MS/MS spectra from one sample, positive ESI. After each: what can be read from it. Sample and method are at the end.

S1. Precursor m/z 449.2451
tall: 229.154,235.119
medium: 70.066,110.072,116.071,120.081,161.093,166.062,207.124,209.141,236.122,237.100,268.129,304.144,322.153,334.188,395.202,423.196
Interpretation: Probably not a sample metabolite as such: magnesium adduct ion, MgC17H37N4O8+. Estimated probability 0.81. RT 225 s.

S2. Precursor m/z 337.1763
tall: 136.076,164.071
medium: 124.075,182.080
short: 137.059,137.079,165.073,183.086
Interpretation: Best ion formula, uncertain: C17H25N2O5+. Estimated probability 0.54. RT 232 s.
Peak assignments: 124.075 = C7H10NO+ | 136.076 = C8H10NO+ | 164.071 = C9H10NO2+

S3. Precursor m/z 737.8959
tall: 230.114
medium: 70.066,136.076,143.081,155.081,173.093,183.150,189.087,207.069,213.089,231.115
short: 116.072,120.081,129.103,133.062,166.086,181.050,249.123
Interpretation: By mass alone: 173.093 C7H13N2O3+, 155.081 C7H11N2O2+, 136.076 C8H10NO+. RT 219 s.

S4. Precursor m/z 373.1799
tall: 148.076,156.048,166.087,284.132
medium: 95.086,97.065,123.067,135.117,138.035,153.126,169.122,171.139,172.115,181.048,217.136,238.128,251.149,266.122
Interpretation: By mass alone: 169.122 C10H17O2+, 166.087 C9H12NO2+, 135.117 C10H15+, 123.067 C5H7N4+, 97.065 C6H9O+, 95.086 C7H11+. RT 219 s.

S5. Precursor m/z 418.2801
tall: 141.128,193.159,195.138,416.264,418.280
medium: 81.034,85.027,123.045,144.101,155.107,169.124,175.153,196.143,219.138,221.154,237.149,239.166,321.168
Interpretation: Best ion formula, uncertain: C21H40NO7+. Estimated probability 0.80. RT 229 s.
Peak assignments: 81.034 = C5H5O+ | 123.045 = C7H7O2+ | 141.128 = C9H17O+ | 144.101 = C7H14NO2+ | 155.107 = C9H15O2+ | 193.159 = C13H21O+ | 195.138 = C12H19O2+ | 219.138 = C14H19O2+ | 221.154 = C14H21O2+ | 418.280 = C21H40NO7+ (precursor)

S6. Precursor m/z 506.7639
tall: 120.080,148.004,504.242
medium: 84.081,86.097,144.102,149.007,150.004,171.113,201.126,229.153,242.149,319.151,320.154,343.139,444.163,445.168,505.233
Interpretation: By mass alone: 171.113 C8H15N2O2+, 144.102 C7H14NO2+, 86.097 C5H12N+. RT 227 s.

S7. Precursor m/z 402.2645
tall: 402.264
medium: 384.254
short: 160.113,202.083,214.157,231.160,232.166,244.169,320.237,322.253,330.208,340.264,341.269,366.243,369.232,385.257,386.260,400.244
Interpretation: Likely formula C24H35NO4 ([M+H]+, ion C24H36NO4+). Estimated probability 0.85. RT 220 s.
Peak assignments: 160.113 = C11H14N+ | 231.160 = C12H23O4+ | 244.169 = C16H22NO+ | 320.237 = C23H30N+ loss of CH6O4 | 322.253 = C23H32N+ loss of CH4O4 | 330.208 = C20H28NO3+ loss of C4H8O | 340.264 = C23H34NO+ loss of CH2O3 | 366.243 = C24H32NO2+ loss of 2 H2O | 384.254 = C24H34NO3+ loss of H2O | 402.264 = C24H36NO4+ (precursor)

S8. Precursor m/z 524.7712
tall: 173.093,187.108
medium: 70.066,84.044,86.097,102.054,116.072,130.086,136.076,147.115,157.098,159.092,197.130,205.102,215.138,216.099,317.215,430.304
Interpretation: By mass alone: 159.092 C10H11N2+, 157.098 C7H13N2O2+, 136.076 C8H10NO+, 86.097 C5H12N+. RT 219 s.

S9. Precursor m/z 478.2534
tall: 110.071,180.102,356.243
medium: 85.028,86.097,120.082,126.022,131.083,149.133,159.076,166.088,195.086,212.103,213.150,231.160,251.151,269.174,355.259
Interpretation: By mass alone: 159.076 C6H11N2O3+, 149.133 C11H17+, 110.071 C5H8N3+. RT 227 s.

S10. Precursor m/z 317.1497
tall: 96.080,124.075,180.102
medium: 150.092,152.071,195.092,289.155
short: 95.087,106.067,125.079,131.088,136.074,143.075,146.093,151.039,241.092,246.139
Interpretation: Likely formula C17H20N2O4 ([M+H]+, ion C17H21N2O4+). Class: Carboxylic acids and derivatives. Estimated probability 0.89. RT 220 s.
Peak assignments: 96.080 = C6H10N+ | 124.075 = C7H10NO+ | 150.092 = C9H12NO+ | 151.039 = C8H7O3+ | 152.071 = C8H10NO2+ | 180.102 = C10H14NO2+ | 195.092 = C13H11N2+ | 289.155 = C16H21N2O3+ loss of CO

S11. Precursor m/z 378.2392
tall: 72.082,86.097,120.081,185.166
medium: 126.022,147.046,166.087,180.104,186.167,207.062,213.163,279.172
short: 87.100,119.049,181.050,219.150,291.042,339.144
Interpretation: [M+H]+ of C20H31N3O4; a weak lead is Val-Ile-Phe, CCC(C)C(NC(=O)C(N)C(C)C)C(=O)NC(Cc1ccccc1)C(=O)O or something close to it. Class: Polypeptides. Estimated probability 0.52. RT 220 s.
Peak assignments: 86.097 = C5H12N+ | 119.049 = C8H7O+ | 120.081 = C8H10N+ | 166.087 = C9H12NO2+ | 181.050 = C9H9O4+ | 185.166 = C10H21N2O+ | 213.163 = C16H21+ | 219.150 = C13H19N2O+
Chance of each structure for C20H31N3O4 [M+H]+: 0.19 Val-Leu-Phe, CC(C)CC(NC(=O)C(N)C(C)C)C(=O)NC(Cc1ccccc1)C(=O)O | 0.08 Val-Ile-Phe, CCC(C)C(NC(=O)C(N)C(C)C)C(=O)NC(Cc1ccccc1)C(=O)O | 0.73 something else

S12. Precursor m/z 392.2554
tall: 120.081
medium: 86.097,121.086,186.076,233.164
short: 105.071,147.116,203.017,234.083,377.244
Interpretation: [M+H]+ of C21H33N3O4; a weak lead is Phe-Leu-Ile, CCC(C)C(NC(=O)C(CC(C)C)NC(=O)C(N)Cc1ccccc1)C(=O)O or something close to it. Class: Polypeptides. Estimated probability 0.51. RT 240 s.
Peak assignments: 86.097 = C5H12N+ | 105.071 = C8H9+ | 120.081 = C8H10N+ | 186.076 = C8H12NO4+

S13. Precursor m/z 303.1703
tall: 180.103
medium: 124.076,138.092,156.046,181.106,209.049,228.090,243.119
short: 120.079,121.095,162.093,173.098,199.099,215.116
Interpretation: Best ion formula, uncertain: C17H23N2O3+. Estimated probability 0.53. RT 228 s.
Peak assignments: 124.076 = C7H10NO+ | 138.092 = C8H12NO+ | 180.103 = C10H14NO2+ | 228.090 = C13H12N2O2+•

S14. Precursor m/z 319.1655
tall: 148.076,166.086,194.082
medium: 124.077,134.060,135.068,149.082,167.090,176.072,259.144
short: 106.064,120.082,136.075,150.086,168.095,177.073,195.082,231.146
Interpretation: Likely formula C17H22N2O4 ([M+H]+, ion C17H23N2O4+). Estimated probability 0.88. RT 241 s.
Peak assignments: 120.082 = C8H10N+ | 134.060 = C8H8NO+ | 136.075 = C8H10NO+ | 148.076 = C9H10NO+ | 166.086 = C9H12NO2+ | 176.072 = C10H10NO2+ | 194.082 = C10H12NO3+ | 259.144 = C15H19N2O2+ loss of C2H4O2

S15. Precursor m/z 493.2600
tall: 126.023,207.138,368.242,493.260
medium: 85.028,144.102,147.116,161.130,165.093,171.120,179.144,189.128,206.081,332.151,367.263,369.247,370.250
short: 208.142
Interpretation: By mass alone: 144.102 C7H14NO2+, 85.028 C4H5O2+. RT 235 s.

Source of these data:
Sample origin: Acinonyx jubatus
MS platform: maXis
Health: healthy
Treatment: original diet (Special Beef)
Method: C18 positive ESI maXis
Material: feces
Dataset: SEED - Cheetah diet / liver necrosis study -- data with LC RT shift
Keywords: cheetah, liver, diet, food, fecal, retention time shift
